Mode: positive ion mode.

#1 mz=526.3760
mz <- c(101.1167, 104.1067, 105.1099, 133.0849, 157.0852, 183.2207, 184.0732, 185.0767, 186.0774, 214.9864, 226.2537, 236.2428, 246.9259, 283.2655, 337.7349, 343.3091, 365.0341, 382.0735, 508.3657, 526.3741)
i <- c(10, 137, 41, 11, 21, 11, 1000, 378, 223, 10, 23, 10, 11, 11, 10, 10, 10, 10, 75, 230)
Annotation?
Composition C26H55NO7P+; not identified further. Likely class: Glycerophospholipids. What was isolated is the M+2 isotope of that ion. (p = 0.94). RT 523 s.

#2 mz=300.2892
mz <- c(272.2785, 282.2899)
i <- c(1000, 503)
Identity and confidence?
Composition C18H38NO2+; not identified further. Some main peaks are unassigned, so the spectrum may be mixed. RT 506 s.

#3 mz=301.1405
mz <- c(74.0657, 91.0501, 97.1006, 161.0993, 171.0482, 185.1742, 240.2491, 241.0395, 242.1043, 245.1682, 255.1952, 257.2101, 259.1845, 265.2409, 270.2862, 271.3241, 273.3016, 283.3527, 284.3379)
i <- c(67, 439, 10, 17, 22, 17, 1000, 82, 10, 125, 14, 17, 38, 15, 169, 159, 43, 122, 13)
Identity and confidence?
Best ion formula, uncertain: C16H22NaO4+. A better scan would help confirm this. Some main peaks are unassigned, so the spectrum may be mixed. RT 557 s.

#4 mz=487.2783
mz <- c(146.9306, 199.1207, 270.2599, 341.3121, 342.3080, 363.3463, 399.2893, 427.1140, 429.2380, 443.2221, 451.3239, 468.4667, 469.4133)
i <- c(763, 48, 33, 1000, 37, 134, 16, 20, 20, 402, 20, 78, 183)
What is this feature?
Best ion formula, uncertain: C23H45NaO7P+. A better scan would help confirm this. RT 545 s.

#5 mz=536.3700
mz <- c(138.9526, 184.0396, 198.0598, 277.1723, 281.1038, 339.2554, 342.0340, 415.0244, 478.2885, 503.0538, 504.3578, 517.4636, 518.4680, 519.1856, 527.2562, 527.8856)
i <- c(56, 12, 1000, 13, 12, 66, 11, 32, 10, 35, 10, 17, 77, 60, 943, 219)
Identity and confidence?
Best ion formula, uncertain: C27H55NO7P+. Some main peaks are unassigned, so the spectrum may be mixed. RT 530 s.

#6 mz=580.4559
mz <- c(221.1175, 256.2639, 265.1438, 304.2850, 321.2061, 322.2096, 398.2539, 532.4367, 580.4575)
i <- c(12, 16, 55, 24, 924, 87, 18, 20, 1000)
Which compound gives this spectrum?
Ranked ion formulas (unconfirmed): C34H62NO6+ (score 0.88, explains 86%). If C34H62NO6+: peaks explained: 321.2061 C19H29O4+, 265.1438 C15H21O4+. RT 517 s.

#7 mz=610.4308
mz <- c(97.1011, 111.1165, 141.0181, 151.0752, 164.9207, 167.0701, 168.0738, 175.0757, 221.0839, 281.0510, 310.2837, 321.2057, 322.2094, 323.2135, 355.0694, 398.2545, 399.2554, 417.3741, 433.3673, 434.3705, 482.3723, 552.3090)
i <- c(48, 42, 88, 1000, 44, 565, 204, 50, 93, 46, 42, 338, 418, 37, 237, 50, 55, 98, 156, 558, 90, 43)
assignment <- c("C7H13+", "C8H15+", "C6H5O4+", "C9H11O2+", NA, "C9H11O3+", NA, "C11H11O2+", NA, NA, NA, "C19H29O4+", NA, NA, NA, "C21H36NO6+", NA, "C28H49O2+", "C28H49O3+", NA, NA, NA)
Best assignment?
Likely formula C34H56O8 ([M+NH4]+, ion C34H60NO8+). Likely class: Prenol lipids. (p = 0.88). RT 565 s.
Candidates for C34H56O8 [M+NH4]+, with the chance of each: Cc1c(OC2OC(C(=O)O)C(O)C(O)C2O)cc2c(c1C)OC(C)(CCCC(C)CCCC(C)CCCC(C)C)CC2 (in silico) 0.14 | other 0.86

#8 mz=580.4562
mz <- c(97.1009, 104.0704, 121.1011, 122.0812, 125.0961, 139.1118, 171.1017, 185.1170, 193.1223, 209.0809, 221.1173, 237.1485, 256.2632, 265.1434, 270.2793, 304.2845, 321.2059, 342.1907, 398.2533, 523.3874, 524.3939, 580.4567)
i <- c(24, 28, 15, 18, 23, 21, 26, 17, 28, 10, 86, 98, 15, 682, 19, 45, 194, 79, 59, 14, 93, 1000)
assignment <- c(NA, "C4H10NO2+", NA, NA, NA, NA, NA, NA, "C12H17O2+", NA, "C13H17O3+", "C14H21O3+", NA, "C15H21O4+", NA, "C17H38NO3+", "C19H29O4+", "C17H28NO6+", "C21H36NO6+", NA, "C30H54NO6+", "C34H62NO6+ precursor")
Which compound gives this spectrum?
Best ion formula, uncertain: C34H62NO6+. A better scan would help confirm this. (p = 0.76). RT 577 s.

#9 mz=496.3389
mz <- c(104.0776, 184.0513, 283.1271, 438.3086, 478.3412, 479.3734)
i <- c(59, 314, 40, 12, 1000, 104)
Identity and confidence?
Composition C24H51NO7P+; not identified further. A better scan would help confirm this. Some main peaks are unassigned, so the spectrum may be mixed. RT 501 s.

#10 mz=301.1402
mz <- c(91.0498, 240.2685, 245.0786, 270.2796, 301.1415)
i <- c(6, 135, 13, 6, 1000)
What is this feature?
Best ion formula, uncertain: C16H22NaO4+. RT 567 s.

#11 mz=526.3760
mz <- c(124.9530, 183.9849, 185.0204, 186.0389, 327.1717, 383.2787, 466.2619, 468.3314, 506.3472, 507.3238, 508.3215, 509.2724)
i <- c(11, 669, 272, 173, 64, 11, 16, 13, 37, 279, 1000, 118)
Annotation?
Best ion formula, uncertain: C26H55NO7P+. What was isolated is the M+2 isotope of that ion. RT 524 s.

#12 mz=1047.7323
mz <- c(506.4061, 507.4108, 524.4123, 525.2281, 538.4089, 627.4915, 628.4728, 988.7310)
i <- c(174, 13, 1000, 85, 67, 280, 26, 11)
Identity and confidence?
Composition C52H109N2O14P2+; not identified further. A better scan would help confirm this. Some main peaks are unassigned, so the spectrum may be mixed. RT 538 s.

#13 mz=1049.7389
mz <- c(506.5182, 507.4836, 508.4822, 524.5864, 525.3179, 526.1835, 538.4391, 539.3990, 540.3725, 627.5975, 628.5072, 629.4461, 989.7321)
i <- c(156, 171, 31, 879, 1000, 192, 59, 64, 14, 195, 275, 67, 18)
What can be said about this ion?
Composition C52H109N2O14P2+; not identified further. What was isolated is the M+2 isotope of that ion. RT 539 s.

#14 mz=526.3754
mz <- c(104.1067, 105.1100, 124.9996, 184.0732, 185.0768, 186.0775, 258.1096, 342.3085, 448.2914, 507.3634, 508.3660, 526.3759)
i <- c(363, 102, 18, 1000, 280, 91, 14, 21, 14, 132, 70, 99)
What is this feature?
Best ion formula, uncertain: C26H55NO7P+. What was isolated is the M+2 isotope of that ion. (p = 0.87). RT 536 s.

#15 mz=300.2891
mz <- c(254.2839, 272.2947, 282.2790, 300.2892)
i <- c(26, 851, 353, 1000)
assignment <- c(NA, "C17H38NO+", "C18H36NO+", "C18H38NO2+ precursor")
Which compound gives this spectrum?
Likely formula C18H37NO2 ([M+H]+, ion C18H38NO2+). (p = 0.77). RT 531 s.

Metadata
Organism: Homo sapiens
Method: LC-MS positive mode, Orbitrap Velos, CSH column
Material: plasma
Extract: modified Folch chloroform/methanol
Study: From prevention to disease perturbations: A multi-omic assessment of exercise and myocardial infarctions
